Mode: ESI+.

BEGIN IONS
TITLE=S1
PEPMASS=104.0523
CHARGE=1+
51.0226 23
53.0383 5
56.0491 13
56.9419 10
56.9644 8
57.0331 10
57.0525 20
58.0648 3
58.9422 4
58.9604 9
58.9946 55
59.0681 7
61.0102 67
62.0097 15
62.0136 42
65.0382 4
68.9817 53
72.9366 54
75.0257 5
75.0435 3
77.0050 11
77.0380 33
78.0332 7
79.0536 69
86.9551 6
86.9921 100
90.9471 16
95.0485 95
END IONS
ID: Precursor loses C2H7N to 58.9946, CH4S to 56.0491. Best ion formula, uncertain: C4H10NS+. The call may need more than this one scan. Some main peaks are unassigned, so the spectrum may be mixed. Retention time: 2.0 min.

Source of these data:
Organism or sample type: Homo sapiens
Acquired on: Orbitrap Fusion Lumos
Preparation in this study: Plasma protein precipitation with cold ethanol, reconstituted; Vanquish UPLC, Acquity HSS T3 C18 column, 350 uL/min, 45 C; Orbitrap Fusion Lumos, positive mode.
Group: suite 3 material C
Material: plasma (NIST RM 8231 suite)
Extract: cold ethanol protein precipitation
Method: C18 HSS T3, positive mode
Data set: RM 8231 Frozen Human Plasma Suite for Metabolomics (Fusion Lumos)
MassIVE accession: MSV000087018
